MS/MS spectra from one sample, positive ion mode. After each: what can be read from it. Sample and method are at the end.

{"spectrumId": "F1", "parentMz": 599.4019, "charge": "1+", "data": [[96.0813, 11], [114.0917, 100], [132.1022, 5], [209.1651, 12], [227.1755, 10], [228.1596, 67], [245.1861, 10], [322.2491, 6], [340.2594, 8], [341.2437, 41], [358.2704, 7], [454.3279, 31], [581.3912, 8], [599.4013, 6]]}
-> Tentatively O=C(O)CCCCCNC(=O)CCCCCNC(=O)CCCCCNC(=O)CCCCCNC(=O)CCCCC(=O)O (C30H54N4O8, [M+H]+). Class: Fatty Acyls. (p = 0.52). tR 4.7 min.
Peaks:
599.4013 = C30H55N4O8+ precursor
581.3912 = C30H53N4O7+ (loss of H2O)
454.3279 = C24H44N3O5+ (loss of C6H11NO3)
358.2704 = C18H36N3O4+
341.2437 = C18H33N2O4+
322.2491 = C18H32N3O2+
245.1861 = C12H25N2O3+
228.1596 = C12H22NO3+
227.1755 = C12H23N2O2+
209.1651 = C12H21N2O+
132.1022 = C6H14NO2+
114.0917 = C6H12NO+
96.0813 = C6H10N+
Possible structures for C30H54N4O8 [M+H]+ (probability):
O=C(O)CCCCCNC(=O)CCCCCNC(=O)CCCCCNC(=O)CCCCCNC(=O)CCCCC(=O)O, p=52%
none of these, p=48%

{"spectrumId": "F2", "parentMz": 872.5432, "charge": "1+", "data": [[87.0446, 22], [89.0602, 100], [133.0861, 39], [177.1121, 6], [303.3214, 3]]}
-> Likely OCCOCCOCCOCCOCCOCCOCCOCCOCCOCCOCCOCCOCCOCCOCCOCCOCCOCCOCCO (C38H78O20, [M+NH4]+). Class: Organooxygen compounds. (p = 0.73). tR 4.7 min.
Peaks:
177.1121 = C8H17O4+ (piece *CCOCCOCCOCCO)
133.0861 = C6H13O3+ (piece *CCOCCOCCO)
89.0602 = C4H9O2+ (piece *CCOCCO)
87.0446 = C4H7O2+
Possible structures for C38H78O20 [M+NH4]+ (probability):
OCCOCCOCCOCCOCCOCCOCCOCCOCCOCCOCCOCCOCCOCCOCCOCCOCCOCCOCCO, p=73%
none of these, p=27%

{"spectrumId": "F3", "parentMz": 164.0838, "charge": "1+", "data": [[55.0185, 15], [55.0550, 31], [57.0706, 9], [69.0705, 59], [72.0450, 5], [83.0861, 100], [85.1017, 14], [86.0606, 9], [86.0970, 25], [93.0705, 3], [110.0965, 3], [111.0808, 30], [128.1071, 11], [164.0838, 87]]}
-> Mass differences fit HCl to 128.1071. Small ions: 128.1071 C7H14NO+, 111.0808 C7H11O+, 86.0970 C5H12N+, 86.0606 C4H8NO+, 85.1017 C6H13+, 83.0861 C6H11+, 72.0450 C3H6NO+, 69.0705 C5H9+, 57.0706 C4H9+. tR 4.7 min.

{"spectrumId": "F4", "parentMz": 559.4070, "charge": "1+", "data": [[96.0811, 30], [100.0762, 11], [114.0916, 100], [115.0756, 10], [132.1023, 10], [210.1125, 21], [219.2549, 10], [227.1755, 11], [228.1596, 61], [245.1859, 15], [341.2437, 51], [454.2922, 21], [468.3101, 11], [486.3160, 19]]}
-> Likely formula C28H51N3O7 ([M+NH4]+, ion C28H55N4O7+). (p = 0.85). tR 4.7 min.
Peaks:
468.3101 = C26H44O7+•
341.2437 = C18H33N2O4+
245.1859 = C12H25N2O3+
228.1596 = C12H22NO3+
227.1755 = C12H23N2O2+
210.1125 = C11H16NO3+
132.1023 = C6H14NO2+
115.0756 = C6H11O2+
114.0916 = C6H12NO+
100.0762 = C5H10NO+
96.0811 = C6H10N+

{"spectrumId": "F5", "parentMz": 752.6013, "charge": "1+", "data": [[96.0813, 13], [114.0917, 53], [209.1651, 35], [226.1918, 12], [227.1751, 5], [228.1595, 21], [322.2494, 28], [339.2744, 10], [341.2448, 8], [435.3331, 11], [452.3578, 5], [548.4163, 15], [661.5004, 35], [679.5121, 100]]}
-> Small ions: 114.0917 C6H12NO+, 96.0813 C6H10N+. tR 4.7 min.

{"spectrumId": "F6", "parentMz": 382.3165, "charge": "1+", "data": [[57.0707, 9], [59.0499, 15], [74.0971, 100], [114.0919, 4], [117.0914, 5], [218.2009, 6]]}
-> Small ions: 117.0914 C6H13O2+, 74.0971 C4H12N+. tR 4.7 min.

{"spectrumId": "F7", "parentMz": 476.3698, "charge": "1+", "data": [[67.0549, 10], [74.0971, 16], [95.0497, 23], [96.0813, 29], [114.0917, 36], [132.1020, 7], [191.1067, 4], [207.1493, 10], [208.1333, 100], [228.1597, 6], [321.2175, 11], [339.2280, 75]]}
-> Small ions: 132.1020 C6H14NO2+, 114.0917 C6H12NO+, 96.0813 C6H10N+, 95.0497 C6H7O+, 74.0971 C4H12N+, 67.0549 C5H7+. Ranked ion formulas (unconfirmed): C24H50N3O6+ 0.30. tR 4.7 min.

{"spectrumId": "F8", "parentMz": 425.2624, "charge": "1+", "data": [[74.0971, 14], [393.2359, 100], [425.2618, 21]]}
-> Tentative composition C20H38N2NaO6+. This ion alone may not settle the call. tR 4.7 min.

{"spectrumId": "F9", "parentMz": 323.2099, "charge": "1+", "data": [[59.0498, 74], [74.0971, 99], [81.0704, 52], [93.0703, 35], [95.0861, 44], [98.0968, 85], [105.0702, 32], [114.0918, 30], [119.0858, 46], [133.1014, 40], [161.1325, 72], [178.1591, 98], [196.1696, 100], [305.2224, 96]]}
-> Small ions: 161.1325 C12H17+, 133.1014 C10H13+, 119.0858 C9H11+, 114.0918 C6H12NO+, 105.0702 C8H9+, 98.0968 C6H12N+, 95.0861 C7H11+, 93.0703 C7H9+, 81.0704 C6H9+, 74.0971 C4H12N+, 59.0498 C3H7O+. tR 4.7 min.

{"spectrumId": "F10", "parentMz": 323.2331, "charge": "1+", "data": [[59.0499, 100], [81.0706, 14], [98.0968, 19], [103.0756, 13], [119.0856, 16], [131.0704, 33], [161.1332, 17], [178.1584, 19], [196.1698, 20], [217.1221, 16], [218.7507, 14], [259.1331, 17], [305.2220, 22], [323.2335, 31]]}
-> Small ions: 161.1332 C12H17+, 131.0704 C6H11O3+, 119.0856 C9H11+, 103.0756 C5H11O2+, 98.0968 C6H12N+, 81.0706 C6H9+. tR 4.8 min.

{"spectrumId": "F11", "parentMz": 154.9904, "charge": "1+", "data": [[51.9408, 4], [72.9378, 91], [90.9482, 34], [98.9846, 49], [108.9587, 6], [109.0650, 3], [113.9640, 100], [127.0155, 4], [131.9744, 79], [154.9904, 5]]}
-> Likely inorganic or metal-containing ion. (p = 0.80). tR 4.8 min.

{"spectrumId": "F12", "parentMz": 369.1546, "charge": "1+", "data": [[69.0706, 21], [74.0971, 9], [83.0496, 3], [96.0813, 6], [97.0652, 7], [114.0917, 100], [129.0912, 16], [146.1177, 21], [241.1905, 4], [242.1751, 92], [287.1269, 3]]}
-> Ion formula C18H25O8+; adduct and structure open. This scan alone may not settle the call. Some main peaks are unassigned, so the spectrum may be mixed. tR 4.8 min.

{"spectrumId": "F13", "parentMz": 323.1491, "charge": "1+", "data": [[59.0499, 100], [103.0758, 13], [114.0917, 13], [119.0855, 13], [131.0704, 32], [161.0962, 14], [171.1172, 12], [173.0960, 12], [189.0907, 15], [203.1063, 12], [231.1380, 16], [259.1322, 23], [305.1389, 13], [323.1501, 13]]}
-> Likely formula C17H22O6 ([M+H]+, ion C17H23O6+). (p = 0.88). tR 4.8 min.
Peaks:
323.1501 = C17H23O6+ precursor
305.1389 = C17H21O5+ (loss of H2O)
231.1380 = C15H19O2+ (loss of C2H4O4)
203.1063 = C13H15O2+ (loss of C4H8O4)
189.0907 = C12H13O2+ (loss of C5H10O4)
173.0960 = C12H13O+ (loss of C5H10O5)
171.1172 = C13H15+ (loss of C4H8O6)
161.0962 = C11H13O+ (loss of C6H10O5)
131.0704 = C6H11O3+ (loss of C11H12O3)
119.0855 = C9H11+
103.0758 = C5H11O2+
59.0499 = C3H7O+

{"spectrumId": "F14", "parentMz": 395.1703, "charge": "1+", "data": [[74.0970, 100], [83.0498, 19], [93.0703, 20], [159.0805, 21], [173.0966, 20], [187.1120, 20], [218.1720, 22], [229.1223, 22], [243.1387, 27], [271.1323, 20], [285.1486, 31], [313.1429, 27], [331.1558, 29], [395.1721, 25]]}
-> Likely formula C20H26O8 ([M+H]+, ion C20H27O8+). (p = 0.90). tR 4.8 min.
Peaks:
395.1721 = C20H27O8+ precursor
331.1558 = C19H23O5+ (loss of CH2O2 + H2O)
285.1486 = C18H21O3+ (loss of C2H6O5)
243.1387 = C16H19O2+ (loss of C4H8O6)
229.1223 = C15H17O2+ (loss of C5H10O6)
187.1120 = C13H15O+
173.0966 = C12H13O+
159.0805 = C11H11O+
93.0703 = C7H9+
83.0498 = C5H7O+
Possible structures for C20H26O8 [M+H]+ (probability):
Glaucarubolone, CC1=CC(=O)C(O)C2(C)C1CC1OC(=O)C(O)C3C(C)C(O)C4(O)OCC13C42, p=10%
CC1COC2CC34C5CC(C(C)(C)C)C36C(OC(=O)C6O)OC4(C(=O)O5)C12O, p=4%
Samaderine E, CC1=CC(=O)C(O)C2(C)C1CC1OC(=O)CC3(O)C4(C)OCC13C2C(O)C4O, p=3%
none of these, p=83%

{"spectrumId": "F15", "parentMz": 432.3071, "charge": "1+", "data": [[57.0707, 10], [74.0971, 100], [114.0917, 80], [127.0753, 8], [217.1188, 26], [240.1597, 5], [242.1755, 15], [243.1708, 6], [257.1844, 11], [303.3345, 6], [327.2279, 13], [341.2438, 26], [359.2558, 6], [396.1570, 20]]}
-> Tentative composition C21H42N3O6+. This scan alone may not settle the call. (p = 0.75). tR 4.8 min.
Peaks:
359.2558 = C18H35N2O5+ (loss of C3H7NO)
341.2438 = C18H33N2O4+ (loss of C3H9NO2)
327.2279 = C17H31N2O4+ (loss of C4H11NO2)
243.1708 = C12H23N2O3+ (loss of C9H19NO3)
242.1755 = C13H24NO3+ (loss of C8H18N2O3)
240.1597 = C13H22NO3+ (loss of C8H20N2O3)
217.1188 = C9H17N2O4+
127.0753 = C7H11O2+
114.0917 = C6H12NO+
74.0971 = C4H12N+
57.0707 = C4H9+

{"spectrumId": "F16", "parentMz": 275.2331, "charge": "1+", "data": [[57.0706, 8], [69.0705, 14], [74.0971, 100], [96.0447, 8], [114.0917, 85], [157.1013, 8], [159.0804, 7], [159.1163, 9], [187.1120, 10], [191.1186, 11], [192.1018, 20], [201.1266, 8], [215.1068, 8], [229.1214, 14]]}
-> Small ions: 114.0917 C6H12NO+, 74.0971 C4H12N+, 69.0705 C5H9+. Ranked ion formulas (unconfirmed): C14H31N2O3+ 0.33. tR 4.8 min.

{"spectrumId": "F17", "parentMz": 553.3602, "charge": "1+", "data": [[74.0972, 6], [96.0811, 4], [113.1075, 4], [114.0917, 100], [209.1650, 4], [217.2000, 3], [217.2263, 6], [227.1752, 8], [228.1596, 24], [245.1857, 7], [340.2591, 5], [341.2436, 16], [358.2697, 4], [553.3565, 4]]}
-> Small ions: 114.0917 C6H12NO+, 74.0972 C4H12N+. tR 4.8 min.

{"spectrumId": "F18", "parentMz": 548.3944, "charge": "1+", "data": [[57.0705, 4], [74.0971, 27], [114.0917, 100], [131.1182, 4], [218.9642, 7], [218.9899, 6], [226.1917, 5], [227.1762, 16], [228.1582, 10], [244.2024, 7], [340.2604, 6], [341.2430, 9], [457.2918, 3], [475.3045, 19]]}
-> Small ions: 114.0917 C6H12NO+, 74.0971 C4H12N+. tR 4.9 min.

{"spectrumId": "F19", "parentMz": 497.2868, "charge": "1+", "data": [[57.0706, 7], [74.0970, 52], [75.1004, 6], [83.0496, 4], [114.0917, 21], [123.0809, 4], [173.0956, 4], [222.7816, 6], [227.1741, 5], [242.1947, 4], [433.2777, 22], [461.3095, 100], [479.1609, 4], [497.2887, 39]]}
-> Small ions: 114.0917 C6H12NO+, 74.0970 C4H12N+. tR 4.9 min.

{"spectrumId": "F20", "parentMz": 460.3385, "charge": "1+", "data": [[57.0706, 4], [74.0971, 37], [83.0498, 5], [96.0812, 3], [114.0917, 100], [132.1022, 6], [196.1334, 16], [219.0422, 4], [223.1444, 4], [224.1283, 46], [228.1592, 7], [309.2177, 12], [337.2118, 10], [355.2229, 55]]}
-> Likely formula C23H42N2O6 ([M+NH4]+, ion C23H46N3O6+). This scan alone may not settle the call. (p = 0.79). tR 4.9 min.
Peaks:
228.1592 = C12H22NO3+
224.1283 = C12H18NO3+
223.1444 = C12H19N2O2+
196.1334 = C11H18NO2+
132.1022 = C6H14NO2+
114.0917 = C6H12NO+
83.0498 = C5H7O+
74.0971 = C4H12N+

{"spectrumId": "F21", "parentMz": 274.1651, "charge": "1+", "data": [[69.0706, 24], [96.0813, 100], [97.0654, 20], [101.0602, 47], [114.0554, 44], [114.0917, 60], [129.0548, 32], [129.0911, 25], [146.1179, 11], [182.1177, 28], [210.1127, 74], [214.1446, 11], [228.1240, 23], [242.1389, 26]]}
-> Tentatively 6-[(6-methoxy-6-oxohexyl)amino]-6-oxohexanoic acid, COC(=O)CCCCCNC(=O)CCCCC(=O)O or a related isomer (C13H23NO5, [M+H]+). Class: Fatty Acyls. (p = 0.52). tR 4.9 min.
Peaks:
242.1389 = C12H20NO4+ (loss of CH4O)
228.1240 = C11H18NO4+ (loss of C2H6O)
214.1446 = C11H20NO3+ (loss of C2H4O2)
210.1127 = C11H16NO3+ (loss of C2H8O2)
182.1177 = C10H16NO2+ (loss of C3H8O3)
146.1179 = C7H16NO2+ (loss of C6H8O3)
129.0911 = C7H13O2+ (loss of C6H11NO3)
129.0548 = C6H9O3+ (loss of C7H15NO2)
114.0917 = C6H12NO+ (loss of C7H12O4)
114.0554 = C5H8NO2+ (loss of C8H16O3)
101.0602 = C5H9O2+ (loss of C8H15NO3)
97.0654 = C6H9O+ (loss of C7H15NO4)
96.0813 = C6H10N+ (loss of C7H14O5)
69.0706 = C5H9+
Possible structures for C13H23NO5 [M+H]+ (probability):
COC(=O)CCCCCNC(=O)CCCC(=O)OC (in silico), p=11%
6-[(6-methoxy-6-oxohexyl)amino]-6-oxohexanoic acid, COC(=O)CCCCCNC(=O)CCCCC(=O)O, p=4%
none of these, p=85%

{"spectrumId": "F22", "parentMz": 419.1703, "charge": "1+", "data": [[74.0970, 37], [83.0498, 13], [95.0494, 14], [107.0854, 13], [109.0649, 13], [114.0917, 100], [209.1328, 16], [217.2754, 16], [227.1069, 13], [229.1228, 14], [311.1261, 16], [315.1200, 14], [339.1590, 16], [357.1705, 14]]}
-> Ion formula C22H27O8+; adduct and structure open. This scan alone may not settle the call. tR 4.9 min.

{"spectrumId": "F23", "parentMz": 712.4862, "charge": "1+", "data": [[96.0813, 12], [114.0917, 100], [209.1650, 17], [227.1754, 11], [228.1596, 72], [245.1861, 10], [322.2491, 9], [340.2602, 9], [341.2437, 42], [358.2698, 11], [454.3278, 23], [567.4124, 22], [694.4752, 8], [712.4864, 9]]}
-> Likely O=C(O)CCCCCNC(=O)CCCCCNC(=O)CCCCCNC(=O)CCCCCNC(=O)CCCCCNC(=O)CCCCC(=O)O (C36H65N5O9, [M+H]+). (p = 0.71). tR 4.9 min.
Peaks:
712.4864 = C36H66N5O9+ precursor
694.4752 = C36H64N5O8+ (loss of H2O)
567.4124 = C30H55N4O6+ (loss of C6H11NO3)
454.3278 = C24H44N3O5+ (piece *CCCCCC(=O)NCCCCCC(=O)NCCCCCC(=O)NCCCCCC(=O)O)
341.2437 = C18H33N2O4+ (piece *CCCCCC(=O)NCCCCCC(=O)NCCCCCC(=O)O)
340.2602 = C18H34N3O3+
322.2491 = C18H32N3O2+
245.1861 = C12H25N2O3+ (piece *NCCCCCC(=O)NCCCCCC(=O)O)
228.1596 = C12H22NO3+ (piece *CCCCCC(=O)NCCCCCC(=O)O)
227.1754 = C12H23N2O2+
209.1650 = C12H21N2O+
114.0917 = C6H12NO+
96.0813 = C6H10N+
Possible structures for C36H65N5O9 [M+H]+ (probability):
O=C(O)CCCCCNC(=O)CCCCCNC(=O)CCCCCNC(=O)CCCCCNC(=O)CCCCCNC(=O)CCCCC(=O)O, p=71%
none of these, p=29%

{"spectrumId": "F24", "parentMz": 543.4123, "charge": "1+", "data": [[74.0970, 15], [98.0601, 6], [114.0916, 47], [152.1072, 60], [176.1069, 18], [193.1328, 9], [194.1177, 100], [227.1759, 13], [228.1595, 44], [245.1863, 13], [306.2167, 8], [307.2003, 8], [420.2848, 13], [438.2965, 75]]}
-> Small ions: 152.1072 C9H14NO+, 114.0916 C6H12NO+, 98.0601 C5H8NO+, 74.0970 C4H12N+. Ranked ion formulas (unconfirmed): C28H55N4O6+ 0.09. tR 4.9 min.

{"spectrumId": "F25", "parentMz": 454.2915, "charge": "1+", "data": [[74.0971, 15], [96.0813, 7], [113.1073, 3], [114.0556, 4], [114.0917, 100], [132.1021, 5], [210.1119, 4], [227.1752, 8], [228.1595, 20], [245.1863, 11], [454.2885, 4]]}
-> Tentative composition C23H40N3O6+. (p = 0.78). tR 4.9 min.
Peaks:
454.2885 = C23H40N3O6+ precursor
245.1863 = C12H25N2O3+
228.1595 = C12H22NO3+
227.1752 = C12H23N2O2+
132.1021 = C6H14NO2+
114.0917 = C6H12NO+
114.0556 = C5H8NO2+
96.0813 = C6H10N+
74.0971 = C4H12N+

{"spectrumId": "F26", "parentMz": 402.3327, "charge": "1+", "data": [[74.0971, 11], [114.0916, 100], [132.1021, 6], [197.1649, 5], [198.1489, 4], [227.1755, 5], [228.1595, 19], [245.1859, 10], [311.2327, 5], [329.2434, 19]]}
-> Tentative composition C21H44N3O4+. (p = 0.60). tR 5.0 min.
Peaks:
245.1859 = C12H25N2O3+ (loss of C9H19NO)
228.1595 = C12H22NO3+ (loss of C9H22N2O)
227.1755 = C12H23N2O2+ (loss of C9H21NO2)
197.1649 = C11H21N2O+
132.1021 = C6H14NO2+
114.0916 = C6H12NO+
74.0971 = C4H12N+

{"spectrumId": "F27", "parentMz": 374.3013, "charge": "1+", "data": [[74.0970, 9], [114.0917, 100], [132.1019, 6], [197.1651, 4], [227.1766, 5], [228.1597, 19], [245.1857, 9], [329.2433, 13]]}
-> Mass differences fit C2H7N to 329.2433. Small ions: 132.1019 C6H14NO2+, 114.0917 C6H12NO+, 74.0970 C4H12N+. tR 5.0 min.

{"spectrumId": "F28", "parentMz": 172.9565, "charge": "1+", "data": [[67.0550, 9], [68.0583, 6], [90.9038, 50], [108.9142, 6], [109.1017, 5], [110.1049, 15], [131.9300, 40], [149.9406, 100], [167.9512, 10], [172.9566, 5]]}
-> Likely inorganic or metal-containing ion. (p = 0.80). tR 5.0 min.

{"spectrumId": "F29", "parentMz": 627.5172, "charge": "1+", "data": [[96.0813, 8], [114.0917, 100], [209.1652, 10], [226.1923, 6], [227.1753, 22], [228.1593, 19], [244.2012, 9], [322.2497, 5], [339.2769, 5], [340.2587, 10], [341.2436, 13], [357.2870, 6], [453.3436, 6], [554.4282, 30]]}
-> Small ions: 114.0917 C6H12NO+, 96.0813 C6H10N+. tR 5.0 min.

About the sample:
Source given for the study: environmental samples
Mass spectrometer: Q Exactive
Setting: shipboard incubation experiment
Material: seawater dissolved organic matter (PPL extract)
Method: LC-MS/MS positive mode, Q Exactive
Project: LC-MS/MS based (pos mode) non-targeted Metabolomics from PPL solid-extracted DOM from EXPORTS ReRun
